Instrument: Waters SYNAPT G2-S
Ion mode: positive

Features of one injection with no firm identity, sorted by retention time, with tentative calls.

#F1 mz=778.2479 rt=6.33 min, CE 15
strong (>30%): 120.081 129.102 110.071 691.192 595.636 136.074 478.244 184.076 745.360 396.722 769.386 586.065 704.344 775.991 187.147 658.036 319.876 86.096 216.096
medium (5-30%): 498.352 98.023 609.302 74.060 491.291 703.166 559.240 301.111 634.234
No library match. Formula: undetermined. The spectrum may be mixed.

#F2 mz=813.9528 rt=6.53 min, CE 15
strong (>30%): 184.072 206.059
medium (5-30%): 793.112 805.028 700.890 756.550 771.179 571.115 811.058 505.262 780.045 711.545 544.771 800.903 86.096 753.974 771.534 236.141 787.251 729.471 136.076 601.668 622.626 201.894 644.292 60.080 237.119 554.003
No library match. Formula: undetermined. The spectrum may be mixed.

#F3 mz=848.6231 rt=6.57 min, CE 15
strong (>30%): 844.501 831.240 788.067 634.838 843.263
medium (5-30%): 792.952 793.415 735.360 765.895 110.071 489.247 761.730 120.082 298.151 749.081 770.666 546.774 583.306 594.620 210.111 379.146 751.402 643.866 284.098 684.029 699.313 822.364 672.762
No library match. Formula: undetermined. The spectrum may be mixed.

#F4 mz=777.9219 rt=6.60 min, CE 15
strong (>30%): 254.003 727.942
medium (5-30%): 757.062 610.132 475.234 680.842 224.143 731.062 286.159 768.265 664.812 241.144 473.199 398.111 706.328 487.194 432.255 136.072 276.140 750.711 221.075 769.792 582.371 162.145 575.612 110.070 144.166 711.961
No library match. Formula: undetermined. The spectrum may be mixed.

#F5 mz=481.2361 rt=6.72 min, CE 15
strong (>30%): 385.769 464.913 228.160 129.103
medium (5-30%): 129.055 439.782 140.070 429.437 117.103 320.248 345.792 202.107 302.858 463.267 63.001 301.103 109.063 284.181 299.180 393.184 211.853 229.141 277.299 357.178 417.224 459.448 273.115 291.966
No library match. Formula: undetermined. Precursor loses CH2O2 + H2O to 417.224.

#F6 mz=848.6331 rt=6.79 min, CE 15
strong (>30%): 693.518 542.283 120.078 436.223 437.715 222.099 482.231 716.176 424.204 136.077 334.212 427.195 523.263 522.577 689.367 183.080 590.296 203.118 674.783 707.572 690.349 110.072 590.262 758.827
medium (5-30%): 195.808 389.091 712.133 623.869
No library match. Formula: undetermined. The spectrum may be mixed.

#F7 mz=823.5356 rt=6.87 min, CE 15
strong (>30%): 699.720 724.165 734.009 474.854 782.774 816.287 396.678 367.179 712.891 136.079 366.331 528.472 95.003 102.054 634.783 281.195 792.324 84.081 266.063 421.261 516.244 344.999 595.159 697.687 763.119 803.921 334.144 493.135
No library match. Formula: undetermined. The spectrum may be mixed.

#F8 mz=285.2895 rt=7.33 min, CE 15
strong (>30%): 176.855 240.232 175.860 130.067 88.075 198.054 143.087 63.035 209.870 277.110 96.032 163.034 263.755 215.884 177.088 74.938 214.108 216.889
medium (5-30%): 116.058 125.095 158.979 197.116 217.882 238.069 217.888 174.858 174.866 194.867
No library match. Formula: undetermined. Precursor loses C2H7N to 240.232.

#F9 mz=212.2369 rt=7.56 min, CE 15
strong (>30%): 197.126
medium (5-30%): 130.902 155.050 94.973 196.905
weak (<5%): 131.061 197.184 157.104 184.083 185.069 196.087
Ion formula probably C14H30N+. This ion alone may not settle the call. Much of the strong signal is not assigned to this ion.

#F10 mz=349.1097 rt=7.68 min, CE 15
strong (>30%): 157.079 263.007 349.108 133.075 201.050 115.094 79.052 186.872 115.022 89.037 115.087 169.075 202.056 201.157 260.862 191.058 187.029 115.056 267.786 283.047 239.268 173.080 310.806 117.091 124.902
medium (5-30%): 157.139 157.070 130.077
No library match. Formula: undetermined. Precursor loses C6H8O6 to 173.080.

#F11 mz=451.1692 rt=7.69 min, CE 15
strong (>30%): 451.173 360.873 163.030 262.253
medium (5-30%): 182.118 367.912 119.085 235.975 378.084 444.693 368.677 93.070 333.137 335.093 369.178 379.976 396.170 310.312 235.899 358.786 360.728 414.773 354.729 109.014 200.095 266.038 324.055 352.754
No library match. Formula: undetermined.

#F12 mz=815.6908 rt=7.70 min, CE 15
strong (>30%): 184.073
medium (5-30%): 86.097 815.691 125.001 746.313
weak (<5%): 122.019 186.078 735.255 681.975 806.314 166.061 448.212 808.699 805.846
Likely the lipid SM 42:2;O2 (C47H93N2O6P, [M+H]+). What was isolated is the M+2 isotope of that ion. Estimated probability 0.85. The spectrum may be mixed.

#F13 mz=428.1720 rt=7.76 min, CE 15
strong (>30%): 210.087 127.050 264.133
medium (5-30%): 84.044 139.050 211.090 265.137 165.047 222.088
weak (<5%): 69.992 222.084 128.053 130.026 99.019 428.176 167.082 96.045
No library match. Formula: undetermined.

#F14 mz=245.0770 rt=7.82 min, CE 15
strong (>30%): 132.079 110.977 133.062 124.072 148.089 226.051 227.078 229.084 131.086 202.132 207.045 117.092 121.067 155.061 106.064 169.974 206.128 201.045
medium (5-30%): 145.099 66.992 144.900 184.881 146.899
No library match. Formula: undetermined.

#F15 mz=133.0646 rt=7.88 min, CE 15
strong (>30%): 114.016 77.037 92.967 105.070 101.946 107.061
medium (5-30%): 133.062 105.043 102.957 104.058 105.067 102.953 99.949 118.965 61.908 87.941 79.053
Ion formula probably C9H9O+. The call may need more than this one scan. Much of the strong signal is not assigned to this ion.

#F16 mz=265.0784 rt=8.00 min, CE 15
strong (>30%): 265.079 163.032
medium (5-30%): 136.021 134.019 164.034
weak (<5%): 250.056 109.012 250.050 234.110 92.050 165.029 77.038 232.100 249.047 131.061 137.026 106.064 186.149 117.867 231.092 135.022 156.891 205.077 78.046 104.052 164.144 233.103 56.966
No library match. Candidate ion formulas, none certain: C16H13N2S+, score 0.77. The first would be C16H12N2S as [M+H]+. Under C16H13N2S+: fragments: 249.047 C15H9N2S+, 231.092 C16H11N2+, 163.032 C8H7N2S+, 136.021 C7H6NS+, 131.061 C8H7N2+, 109.012 C6H5S+, 92.050 C6H6N+, 77.038 C6H5+.

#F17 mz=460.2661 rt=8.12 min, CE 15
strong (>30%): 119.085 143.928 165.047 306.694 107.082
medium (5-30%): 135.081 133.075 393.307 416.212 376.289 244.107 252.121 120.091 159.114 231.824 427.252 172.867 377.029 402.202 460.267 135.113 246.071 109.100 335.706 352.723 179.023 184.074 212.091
Ion formula probably C26H38NO6+. A better scan would help confirm this. Much of the strong signal is not assigned to this ion.

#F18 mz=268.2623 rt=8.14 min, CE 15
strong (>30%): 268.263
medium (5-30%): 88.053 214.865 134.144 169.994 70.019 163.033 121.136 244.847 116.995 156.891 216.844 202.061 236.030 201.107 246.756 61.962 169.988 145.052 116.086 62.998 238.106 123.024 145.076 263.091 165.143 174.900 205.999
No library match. Formula: undetermined.

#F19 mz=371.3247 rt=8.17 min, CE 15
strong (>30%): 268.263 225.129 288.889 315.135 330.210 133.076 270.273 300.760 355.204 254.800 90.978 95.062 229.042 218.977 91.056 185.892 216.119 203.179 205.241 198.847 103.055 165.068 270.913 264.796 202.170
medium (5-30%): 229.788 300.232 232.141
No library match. Formula: undetermined.
